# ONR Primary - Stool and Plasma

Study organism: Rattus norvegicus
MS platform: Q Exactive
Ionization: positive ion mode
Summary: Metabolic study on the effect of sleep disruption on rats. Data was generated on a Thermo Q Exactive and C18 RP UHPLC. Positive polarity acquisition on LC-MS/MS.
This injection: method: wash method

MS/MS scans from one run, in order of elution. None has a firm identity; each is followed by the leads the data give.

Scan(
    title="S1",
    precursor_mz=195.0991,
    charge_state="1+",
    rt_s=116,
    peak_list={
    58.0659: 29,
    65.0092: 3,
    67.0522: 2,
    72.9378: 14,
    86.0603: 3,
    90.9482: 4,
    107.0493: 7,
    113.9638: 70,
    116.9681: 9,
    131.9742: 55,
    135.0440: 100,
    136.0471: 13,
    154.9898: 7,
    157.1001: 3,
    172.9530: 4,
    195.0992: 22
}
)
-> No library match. No formula scored well.

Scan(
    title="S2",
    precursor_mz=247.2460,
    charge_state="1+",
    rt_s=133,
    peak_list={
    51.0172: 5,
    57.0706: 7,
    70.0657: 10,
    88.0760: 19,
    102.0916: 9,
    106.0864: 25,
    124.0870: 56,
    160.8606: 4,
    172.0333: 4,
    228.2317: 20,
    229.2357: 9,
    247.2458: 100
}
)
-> The ion is C14H32NO2+. The selected precursor is its M+1 isotope peak. Confidence 0.97.

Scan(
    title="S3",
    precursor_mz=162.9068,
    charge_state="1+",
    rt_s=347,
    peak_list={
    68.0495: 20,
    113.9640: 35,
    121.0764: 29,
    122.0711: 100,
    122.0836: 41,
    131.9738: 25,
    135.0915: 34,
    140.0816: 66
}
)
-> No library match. No formula scored well.

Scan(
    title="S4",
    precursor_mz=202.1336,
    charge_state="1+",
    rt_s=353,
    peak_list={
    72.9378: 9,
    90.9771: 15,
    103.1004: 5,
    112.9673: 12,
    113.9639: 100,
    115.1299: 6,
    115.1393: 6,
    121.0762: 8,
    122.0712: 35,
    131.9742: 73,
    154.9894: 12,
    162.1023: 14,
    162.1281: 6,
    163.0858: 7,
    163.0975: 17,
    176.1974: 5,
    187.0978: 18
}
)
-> The ion is C12H16N3+. A better scan would help confirm this. Some main peaks are unassigned, so the spectrum may be mixed.

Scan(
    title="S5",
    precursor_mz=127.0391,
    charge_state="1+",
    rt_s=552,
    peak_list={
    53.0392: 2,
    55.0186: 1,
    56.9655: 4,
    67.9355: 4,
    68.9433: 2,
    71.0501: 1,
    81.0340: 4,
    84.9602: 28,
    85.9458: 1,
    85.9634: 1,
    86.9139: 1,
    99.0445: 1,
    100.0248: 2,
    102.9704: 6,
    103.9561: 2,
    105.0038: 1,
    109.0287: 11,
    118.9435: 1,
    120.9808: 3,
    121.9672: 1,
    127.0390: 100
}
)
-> Best ion formula, uncertain: C6H7O3+. The call may need more than this one scan.

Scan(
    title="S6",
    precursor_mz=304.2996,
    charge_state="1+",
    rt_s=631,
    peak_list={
    58.0658: (15, "C3H8N+"),
    85.0230: 5,
    90.9773: 5,
    91.0548: (48, "C7H7+"),
    186.8481: 5,
    212.2197: 6,
    212.2360: 27,
    304.2995: (100, "precursor")
}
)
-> [M]+ of C21H38N; a weak lead is Benzododecinium, CCCCCCCCCCCC[N+](C)(C)Cc1ccccc1 or something close to it. The call may need more than this one scan. Confidence 0.59.
Possible structures for C21H38N [M]+ (probability): 59% Benzododecinium, CCCCCCCCCCCC[N+](C)(C)Cc1ccccc1; 41% other

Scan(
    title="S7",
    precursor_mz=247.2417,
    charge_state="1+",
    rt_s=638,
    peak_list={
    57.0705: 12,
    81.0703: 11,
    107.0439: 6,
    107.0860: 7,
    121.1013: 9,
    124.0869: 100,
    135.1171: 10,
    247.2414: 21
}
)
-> The ion is C18H31+. This ion alone may not settle the call. Some main peaks are unassigned, so the spectrum may be mixed.

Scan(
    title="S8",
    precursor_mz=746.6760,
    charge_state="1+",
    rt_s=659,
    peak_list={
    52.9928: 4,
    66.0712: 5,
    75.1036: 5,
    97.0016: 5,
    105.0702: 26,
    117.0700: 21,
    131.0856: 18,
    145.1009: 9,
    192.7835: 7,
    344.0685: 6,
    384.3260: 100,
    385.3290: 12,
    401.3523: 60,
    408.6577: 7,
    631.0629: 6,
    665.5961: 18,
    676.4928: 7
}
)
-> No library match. Candidate ion formulas, none certain: C46H88N3O4+ (score 0.51, explains 63%). Assuming C46H88N3O4+: fragment formulas: 401.3523 C26H45N2O+, 384.3260 C26H42NO+, 145.1009 C11H13+, 131.0856 C10H11+, 117.0700 C9H9+, 105.0702 C8H9+.

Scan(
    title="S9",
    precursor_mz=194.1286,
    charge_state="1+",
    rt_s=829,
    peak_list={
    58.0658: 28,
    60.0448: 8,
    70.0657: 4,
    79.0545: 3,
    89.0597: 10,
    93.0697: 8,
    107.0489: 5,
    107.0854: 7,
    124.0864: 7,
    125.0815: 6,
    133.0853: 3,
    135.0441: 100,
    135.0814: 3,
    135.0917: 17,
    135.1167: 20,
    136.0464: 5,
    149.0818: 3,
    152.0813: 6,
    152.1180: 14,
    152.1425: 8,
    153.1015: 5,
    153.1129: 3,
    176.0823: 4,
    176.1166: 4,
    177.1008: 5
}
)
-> The ion is C10H16N3O+. This ion alone may not settle the call.

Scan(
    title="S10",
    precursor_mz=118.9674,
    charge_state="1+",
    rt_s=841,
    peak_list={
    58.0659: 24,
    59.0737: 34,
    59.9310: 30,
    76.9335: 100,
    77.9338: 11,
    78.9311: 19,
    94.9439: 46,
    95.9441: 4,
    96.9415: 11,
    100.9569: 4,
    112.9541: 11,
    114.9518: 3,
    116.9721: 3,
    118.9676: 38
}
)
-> Likely inorganic or metal-containing ion. Confidence 0.80.

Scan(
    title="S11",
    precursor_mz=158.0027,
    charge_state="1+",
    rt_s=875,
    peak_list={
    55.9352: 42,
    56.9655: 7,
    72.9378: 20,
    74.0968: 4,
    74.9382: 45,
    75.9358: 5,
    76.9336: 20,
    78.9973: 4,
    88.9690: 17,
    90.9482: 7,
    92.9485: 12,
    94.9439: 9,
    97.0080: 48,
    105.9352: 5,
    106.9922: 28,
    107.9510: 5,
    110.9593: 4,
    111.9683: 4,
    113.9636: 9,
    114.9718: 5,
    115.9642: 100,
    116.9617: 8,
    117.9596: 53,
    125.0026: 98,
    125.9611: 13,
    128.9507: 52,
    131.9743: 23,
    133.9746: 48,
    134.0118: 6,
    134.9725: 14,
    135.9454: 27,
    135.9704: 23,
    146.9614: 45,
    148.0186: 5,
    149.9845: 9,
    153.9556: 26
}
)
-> Likely inorganic or metal-containing ion. Confidence 0.80.

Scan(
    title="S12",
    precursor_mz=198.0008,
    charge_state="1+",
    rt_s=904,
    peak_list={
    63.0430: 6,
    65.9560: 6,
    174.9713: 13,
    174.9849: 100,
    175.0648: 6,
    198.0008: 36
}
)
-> Likely inorganic or metal-containing ion. Confidence 0.65.

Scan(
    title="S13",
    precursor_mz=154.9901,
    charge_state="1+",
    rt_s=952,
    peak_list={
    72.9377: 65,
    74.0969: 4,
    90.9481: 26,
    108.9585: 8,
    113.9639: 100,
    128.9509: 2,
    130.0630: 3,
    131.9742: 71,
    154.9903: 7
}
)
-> Likely inorganic or metal-containing ion. Confidence 0.80.
